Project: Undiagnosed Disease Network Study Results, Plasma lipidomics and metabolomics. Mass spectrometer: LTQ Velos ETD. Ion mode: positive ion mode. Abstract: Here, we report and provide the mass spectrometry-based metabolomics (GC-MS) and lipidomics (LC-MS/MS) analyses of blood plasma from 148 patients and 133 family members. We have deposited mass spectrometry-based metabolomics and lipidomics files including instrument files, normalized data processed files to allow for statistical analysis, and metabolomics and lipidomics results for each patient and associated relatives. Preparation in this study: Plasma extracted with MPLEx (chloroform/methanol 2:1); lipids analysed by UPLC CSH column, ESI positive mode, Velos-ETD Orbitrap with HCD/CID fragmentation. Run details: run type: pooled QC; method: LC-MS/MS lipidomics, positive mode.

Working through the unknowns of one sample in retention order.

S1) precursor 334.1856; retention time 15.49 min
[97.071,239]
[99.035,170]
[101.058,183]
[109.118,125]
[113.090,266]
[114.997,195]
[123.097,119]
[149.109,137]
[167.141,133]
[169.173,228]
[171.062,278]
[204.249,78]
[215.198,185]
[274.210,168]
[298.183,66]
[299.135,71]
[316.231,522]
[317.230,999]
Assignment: Best ion formula, uncertain: C15H28NO7+. A better scan would help confirm this.

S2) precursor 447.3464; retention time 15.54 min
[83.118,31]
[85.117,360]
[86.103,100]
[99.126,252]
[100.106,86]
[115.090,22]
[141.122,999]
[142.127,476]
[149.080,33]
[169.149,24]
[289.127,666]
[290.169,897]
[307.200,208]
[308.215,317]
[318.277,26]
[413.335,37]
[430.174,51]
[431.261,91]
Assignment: Best ion formula, uncertain: C28H47O4+. A better scan would help confirm this. Some main peaks are unassigned, so the spectrum may be mixed.

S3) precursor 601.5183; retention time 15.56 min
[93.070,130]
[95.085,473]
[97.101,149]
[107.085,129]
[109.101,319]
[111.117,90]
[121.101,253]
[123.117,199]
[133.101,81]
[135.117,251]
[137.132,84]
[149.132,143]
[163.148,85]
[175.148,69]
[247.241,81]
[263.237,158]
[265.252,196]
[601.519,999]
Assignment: Ion C39H69O4+, likely [M+H-H2O]+ of C39H70O5; structure open.
Annotated peaks: 601.519 precursor | 265.252 C18H33O+ | 263.237 C18H31O+ | 247.241 C18H31+ | 175.148 C13H19+ | 163.148 C12H19+ | 149.132 C11H17+ | 137.132 C10H17+ | 135.117 C10H15+ | 133.101 C10H13+ | 123.117 C9H15+ | 121.101 C9H13+ | 111.117 C8H15+ | 109.101 C8H13+ | 107.085 C8H11+ | 97.101 C7H13+ | 95.085 C7H11+ | 93.070 C7H9+

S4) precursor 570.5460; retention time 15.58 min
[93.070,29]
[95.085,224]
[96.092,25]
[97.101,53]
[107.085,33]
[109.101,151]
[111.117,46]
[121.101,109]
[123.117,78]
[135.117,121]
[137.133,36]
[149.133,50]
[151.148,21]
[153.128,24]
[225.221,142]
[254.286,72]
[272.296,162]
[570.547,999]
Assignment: Low-mass fragments fit 153.128 C10H17O+, 151.148 C11H19+, 149.133 C11H17+, 137.133 C10H17+, 135.117 C10H15+, 123.117 C9H15+, 121.101 C9H13+, 111.117 C8H15+, 109.101 C8H13+, 107.085 C8H11+, 97.101 C7H13+, 95.085 C7H11+, 93.070 C7H9+.

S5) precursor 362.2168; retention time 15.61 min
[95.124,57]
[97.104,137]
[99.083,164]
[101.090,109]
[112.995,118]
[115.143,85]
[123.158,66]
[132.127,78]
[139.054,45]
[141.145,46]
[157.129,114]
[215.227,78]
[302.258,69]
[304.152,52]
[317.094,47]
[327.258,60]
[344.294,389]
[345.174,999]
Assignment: Ion formula C17H32NO7+; adduct and structure open. A better scan would help confirm this.

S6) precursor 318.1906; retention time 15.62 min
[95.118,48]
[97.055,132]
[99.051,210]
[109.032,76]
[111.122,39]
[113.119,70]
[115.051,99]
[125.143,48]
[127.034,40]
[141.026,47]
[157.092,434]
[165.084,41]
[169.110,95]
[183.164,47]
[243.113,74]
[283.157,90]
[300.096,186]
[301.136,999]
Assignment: Ion formula C15H28NO6+; adduct and structure open. A better scan would help confirm this. Some main peaks are unassigned, so the spectrum may be mixed.

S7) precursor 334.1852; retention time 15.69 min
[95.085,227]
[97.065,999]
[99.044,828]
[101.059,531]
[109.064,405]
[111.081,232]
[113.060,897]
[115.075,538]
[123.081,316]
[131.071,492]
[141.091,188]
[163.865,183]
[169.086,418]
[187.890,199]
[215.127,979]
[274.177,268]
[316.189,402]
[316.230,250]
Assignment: Ranked ion formulas (unconfirmed): C15H28NO7+, score 0.78. If C15H28NO7+: fragment formulas: 215.127 C11H19O4+, 169.086 C9H13O3+, 141.091 C8H13O2+, 131.071 C6H11O3+, 123.081 C8H11O+, 115.075 C6H11O2+, 113.060 C6H9O2+, 111.081 C7H11O+, 109.064 C7H9O+, 101.059 C5H9O2+, 99.044 C5H7O2+, 97.065 C6H9O+, 95.085 C7H11+.

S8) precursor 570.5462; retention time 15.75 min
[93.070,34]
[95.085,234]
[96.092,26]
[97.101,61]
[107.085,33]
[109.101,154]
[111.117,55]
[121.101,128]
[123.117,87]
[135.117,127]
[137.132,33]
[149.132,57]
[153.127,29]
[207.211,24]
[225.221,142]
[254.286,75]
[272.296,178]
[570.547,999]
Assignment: Low-mass fragments fit 153.127 C10H17O+, 149.132 C11H17+, 137.132 C10H17+, 135.117 C10H15+, 123.117 C9H15+, 121.101 C9H13+, 111.117 C8H15+, 109.101 C8H13+, 107.085 C8H11+, 97.101 C7H13+, 95.085 C7H11+, 93.070 C7H9+.

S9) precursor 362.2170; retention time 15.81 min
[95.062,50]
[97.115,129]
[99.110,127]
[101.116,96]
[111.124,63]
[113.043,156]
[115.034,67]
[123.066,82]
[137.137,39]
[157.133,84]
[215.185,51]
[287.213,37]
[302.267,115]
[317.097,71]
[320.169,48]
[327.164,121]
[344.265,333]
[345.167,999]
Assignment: Ion formula C17H32NO7+; adduct and structure open. A better scan would help confirm this.

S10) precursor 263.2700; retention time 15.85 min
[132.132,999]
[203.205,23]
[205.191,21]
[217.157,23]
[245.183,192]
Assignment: Best ion formula, uncertain: C14H35N2O2+. A better scan would help confirm this. Some main peaks are unassigned, so the spectrum may be mixed.

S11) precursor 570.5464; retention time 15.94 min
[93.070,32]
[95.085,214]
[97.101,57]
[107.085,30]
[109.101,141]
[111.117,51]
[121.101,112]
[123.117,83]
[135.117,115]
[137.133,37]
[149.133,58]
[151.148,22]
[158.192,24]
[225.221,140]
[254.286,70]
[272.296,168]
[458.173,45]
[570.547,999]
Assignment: Low-mass fragments fit 151.148 C11H19+, 149.133 C11H17+, 137.133 C10H17+, 135.117 C10H15+, 123.117 C9H15+, 121.101 C9H13+, 111.117 C8H15+, 109.101 C8H13+, 107.085 C8H11+, 97.101 C7H13+, 95.085 C7H11+, 93.070 C7H9+.

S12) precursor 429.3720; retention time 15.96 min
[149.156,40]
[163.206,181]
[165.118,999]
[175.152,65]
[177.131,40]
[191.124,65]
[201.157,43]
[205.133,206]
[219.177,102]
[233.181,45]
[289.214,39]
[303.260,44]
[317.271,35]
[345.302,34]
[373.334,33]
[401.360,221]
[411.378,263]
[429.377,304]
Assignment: Ion formula C29H49O2+; adduct and structure open. A better scan would help confirm this. Some main peaks are unassigned, so the spectrum may be mixed.

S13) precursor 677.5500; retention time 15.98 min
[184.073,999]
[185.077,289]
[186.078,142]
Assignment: Reads as inorganic or metal-containing ion. A better scan would help confirm this.

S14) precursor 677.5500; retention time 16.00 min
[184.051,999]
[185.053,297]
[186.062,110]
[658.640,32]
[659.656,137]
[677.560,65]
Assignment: Reads as inorganic or metal-containing ion. A better scan would help confirm this.

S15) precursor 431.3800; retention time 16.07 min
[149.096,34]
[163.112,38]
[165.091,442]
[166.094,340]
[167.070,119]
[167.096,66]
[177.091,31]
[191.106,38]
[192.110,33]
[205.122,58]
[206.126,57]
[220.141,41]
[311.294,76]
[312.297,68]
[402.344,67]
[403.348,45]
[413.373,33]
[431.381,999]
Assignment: Mass differences fit C2H4 to 403.348. Low-mass fragments fit 167.070 C9H11O3+, 163.112 C11H15O+, 149.096 C10H13O+.

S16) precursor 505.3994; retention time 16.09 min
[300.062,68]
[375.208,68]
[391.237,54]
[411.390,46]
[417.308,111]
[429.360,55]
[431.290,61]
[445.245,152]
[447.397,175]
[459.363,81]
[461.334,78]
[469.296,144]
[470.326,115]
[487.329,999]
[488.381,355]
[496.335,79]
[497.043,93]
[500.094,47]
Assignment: Best ion formula, uncertain: C30H53N2O4+. A better scan would help confirm this.

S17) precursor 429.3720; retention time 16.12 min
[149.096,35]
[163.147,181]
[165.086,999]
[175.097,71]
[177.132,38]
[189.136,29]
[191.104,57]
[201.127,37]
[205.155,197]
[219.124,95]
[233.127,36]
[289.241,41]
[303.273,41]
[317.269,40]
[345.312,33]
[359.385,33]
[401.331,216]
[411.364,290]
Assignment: Ion formula C29H49O2+; adduct and structure open. A better scan would help confirm this. Some main peaks are unassigned, so the spectrum may be mixed.

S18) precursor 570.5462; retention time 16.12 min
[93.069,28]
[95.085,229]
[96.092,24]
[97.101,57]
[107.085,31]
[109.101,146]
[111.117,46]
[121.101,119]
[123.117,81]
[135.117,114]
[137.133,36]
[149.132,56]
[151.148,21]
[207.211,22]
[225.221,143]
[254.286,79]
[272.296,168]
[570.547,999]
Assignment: Low-mass fragments fit 151.148 C11H19+, 149.132 C11H17+, 137.133 C10H17+, 135.117 C10H15+, 123.117 C9H15+, 121.101 C9H13+, 111.117 C8H15+, 109.101 C8H13+, 107.085 C8H11+, 97.101 C7H13+, 95.085 C7H11+, 93.069 C7H9+.

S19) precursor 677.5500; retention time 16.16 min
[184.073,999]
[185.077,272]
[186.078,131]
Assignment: Best ion formula, uncertain: C37H76N2O6P+. What was isolated is the M+2 isotope of that ion.

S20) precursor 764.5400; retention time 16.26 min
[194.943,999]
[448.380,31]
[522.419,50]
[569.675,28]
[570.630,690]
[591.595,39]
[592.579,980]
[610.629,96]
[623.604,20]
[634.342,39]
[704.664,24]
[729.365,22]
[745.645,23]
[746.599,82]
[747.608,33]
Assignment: Best ion formula, uncertain: C40H79NO10P+. A better scan would help confirm this.

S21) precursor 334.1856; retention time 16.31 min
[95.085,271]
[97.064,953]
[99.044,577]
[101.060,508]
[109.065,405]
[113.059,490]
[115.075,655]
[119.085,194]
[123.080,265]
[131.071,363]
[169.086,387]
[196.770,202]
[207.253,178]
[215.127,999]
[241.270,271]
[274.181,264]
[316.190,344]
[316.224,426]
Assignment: Best ion formula, uncertain: C15H28NO7+. This spectrum alone may not be enough to confirm it.
Annotated peaks: 215.127 C11H19O4+ | 169.086 C9H13O3+ | 131.071 C6H11O3+ | 123.080 C8H11O+ | 119.085 C9H11+ | 115.075 C6H11O2+ | 113.059 C6H9O2+ | 109.065 C7H9O+ | 101.060 C5H9O2+ | 99.044 C5H7O2+ | 97.064 C6H9O+ | 95.085 C7H11+

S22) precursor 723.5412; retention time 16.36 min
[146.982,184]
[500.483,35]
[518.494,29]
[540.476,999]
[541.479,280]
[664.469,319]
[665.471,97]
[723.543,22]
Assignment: A weak lead: SM 34:2;O2, C39H77N2O6P, [M+Na]+.
Annotated peaks: 723.543 precursor | 664.469 C36H68NNaO6P+ | 146.982 C2H5NaO4P+

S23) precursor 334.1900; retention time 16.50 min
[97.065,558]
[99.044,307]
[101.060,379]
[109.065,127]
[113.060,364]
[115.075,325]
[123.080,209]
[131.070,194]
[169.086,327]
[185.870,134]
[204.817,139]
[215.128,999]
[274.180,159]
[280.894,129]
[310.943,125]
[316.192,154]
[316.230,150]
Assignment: Low-mass fragments fit 123.080 C8H11O+, 115.075 C6H11O2+, 113.060 C6H9O2+, 109.065 C7H9O+, 101.060 C5H9O2+, 99.044 C5H7O2+, 97.065 C6H9O+.

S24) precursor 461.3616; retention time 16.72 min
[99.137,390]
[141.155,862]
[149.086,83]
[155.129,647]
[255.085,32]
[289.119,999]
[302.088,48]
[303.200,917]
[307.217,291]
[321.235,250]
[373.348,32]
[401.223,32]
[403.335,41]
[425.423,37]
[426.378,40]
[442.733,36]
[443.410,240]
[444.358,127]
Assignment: Best ion formula, uncertain: C29H49O4+. A better scan would help confirm this. Some main peaks are unassigned, so the spectrum may be mixed.

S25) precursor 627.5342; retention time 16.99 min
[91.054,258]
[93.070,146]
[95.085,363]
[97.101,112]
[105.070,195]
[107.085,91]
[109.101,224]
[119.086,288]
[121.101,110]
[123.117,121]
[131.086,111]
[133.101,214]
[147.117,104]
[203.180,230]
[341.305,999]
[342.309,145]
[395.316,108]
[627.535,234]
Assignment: Best ion formula, uncertain: C41H71O4+.
Annotated peaks: 627.535 precursor | 395.316 C24H43O4+ | 341.305 C21H41O3+ | 203.180 C15H23+ | 147.117 C11H15+ | 133.101 C10H13+ | 131.086 C10H11+ | 123.117 C9H15+ | 121.101 C9H13+ | 119.086 C9H11+ | 109.101 C8H13+ | 107.085 C8H11+ | 105.070 C8H9+ | 97.101 C7H13+ | 95.085 C7H11+ | 93.070 C7H9+ | 91.054 C7H7+
